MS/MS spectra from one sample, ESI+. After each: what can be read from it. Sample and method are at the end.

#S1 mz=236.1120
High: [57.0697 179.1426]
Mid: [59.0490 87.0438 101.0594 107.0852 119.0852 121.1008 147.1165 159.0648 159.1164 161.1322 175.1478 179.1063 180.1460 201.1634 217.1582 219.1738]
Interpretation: Fragment formulas: 101.0594 C5H9O2+, 57.0697 C4H9+. Ion formula probably C9H18NO6+. Eluted at 35.0 min.

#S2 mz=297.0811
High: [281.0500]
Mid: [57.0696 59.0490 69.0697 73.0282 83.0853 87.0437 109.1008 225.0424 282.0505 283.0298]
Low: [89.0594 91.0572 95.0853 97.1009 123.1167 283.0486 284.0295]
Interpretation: Low-mass fragments fit 87.0437 C4H7O2+, 73.0282 C3H5O2+, 57.0696 C4H9+. Eluted at 34.8 min.

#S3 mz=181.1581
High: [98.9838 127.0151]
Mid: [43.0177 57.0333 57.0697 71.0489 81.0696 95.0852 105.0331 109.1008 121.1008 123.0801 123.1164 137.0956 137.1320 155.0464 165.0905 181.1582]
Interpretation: Assigned ions: 123.1164 C9H15+, 123.0801 C8H11O+, 121.1008 C9H13+, 95.0852 C7H11+, 71.0489 C4H7O+, 43.0177 C2H3O+. C12H21O+; most likely C12H20O as [M+H]+. No structure assigned. Eluted at 34.9 min.

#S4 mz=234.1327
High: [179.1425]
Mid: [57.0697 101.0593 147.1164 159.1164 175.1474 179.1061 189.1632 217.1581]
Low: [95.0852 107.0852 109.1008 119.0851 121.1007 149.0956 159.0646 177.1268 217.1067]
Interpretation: Fragment formulas: 101.0593 C5H9O2+, 95.0852 C7H11+, 57.0697 C4H9+. C10H20NO5+; most likely C10H16O5 as [M+NH4]+. No structure assigned. Much of the strong signal is not assigned to this ion. Eluted at 34.9 min.

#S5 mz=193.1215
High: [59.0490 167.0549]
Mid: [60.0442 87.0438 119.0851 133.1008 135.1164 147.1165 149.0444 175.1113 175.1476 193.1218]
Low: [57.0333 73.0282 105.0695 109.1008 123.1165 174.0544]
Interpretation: Mass differences fit H2O to 175.1113, CH2O2 to 147.1165, C2H4O2 to 133.1008. Fragments: 147.1165 C11H15+, 135.1164 C10H15+, 133.1008 C10H13+, 59.0490 C3H7O+. C12H17O2+; most likely C12H16O2 as [M+H]+. No structure assigned. Eluted at 34.9 min.

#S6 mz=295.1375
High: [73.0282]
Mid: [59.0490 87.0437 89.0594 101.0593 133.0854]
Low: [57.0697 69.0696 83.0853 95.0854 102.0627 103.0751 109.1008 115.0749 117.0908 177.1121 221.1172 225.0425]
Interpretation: Mass differences fit C6H10O5 to 133.0854. Assigned ions: 89.0594 C4H9O2+, 73.0282 C3H5O2+. C12H23O8+; most likely C12H22O8 as [M+H]+. No structure assigned. Eluted at 35.0 min.

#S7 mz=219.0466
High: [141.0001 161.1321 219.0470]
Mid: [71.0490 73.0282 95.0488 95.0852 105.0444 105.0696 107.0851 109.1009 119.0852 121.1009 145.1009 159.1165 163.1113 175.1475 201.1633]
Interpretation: Mass differences fit C6H6 to 141.0001. Main product ions: 141.0001 C6H5O2S+, 105.0696 C8H9+, 95.0488 C6H7O+, 73.0282 C3H5O2+. Diphenylsulfone, O=S(=O)(c1ccccc1)c1ccccc1; C12H10O2S, [M+H]+. No standard was run. Eluted at 35.0 min.

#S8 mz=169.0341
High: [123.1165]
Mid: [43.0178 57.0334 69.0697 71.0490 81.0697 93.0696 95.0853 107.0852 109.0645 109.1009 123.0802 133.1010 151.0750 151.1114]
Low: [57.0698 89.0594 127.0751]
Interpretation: Not annotated. Eluted at 35.0 min.

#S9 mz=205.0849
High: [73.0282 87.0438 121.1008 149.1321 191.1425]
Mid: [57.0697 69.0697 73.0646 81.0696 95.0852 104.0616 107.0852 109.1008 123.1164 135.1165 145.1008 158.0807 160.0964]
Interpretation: Ion formula probably C12H13O3+. This spectrum alone may not be enough to confirm it. Eluted at 35.0 min.

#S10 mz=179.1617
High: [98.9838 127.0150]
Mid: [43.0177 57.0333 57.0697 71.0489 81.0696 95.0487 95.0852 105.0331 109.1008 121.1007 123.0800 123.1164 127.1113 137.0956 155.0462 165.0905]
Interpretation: Not annotated. Eluted at 35.0 min.

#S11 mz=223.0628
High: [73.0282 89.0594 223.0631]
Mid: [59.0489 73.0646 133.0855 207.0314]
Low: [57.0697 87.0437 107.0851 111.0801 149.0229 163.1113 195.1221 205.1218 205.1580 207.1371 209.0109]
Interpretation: Low-mass fragments fit 89.0594 C4H9O2+, 73.0646 C4H9O+, 73.0282 C3H5O2+. Possible markers: 89.0594 (polyethylene glycol unit). Eluted at 34.9 min.

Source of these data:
Sample origin: Archangium primigenium
Acquired on: Orbitrap Fusion
Method: Orbitrap Fusion
Dataset: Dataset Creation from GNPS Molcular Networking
Tags: Archangium
Repository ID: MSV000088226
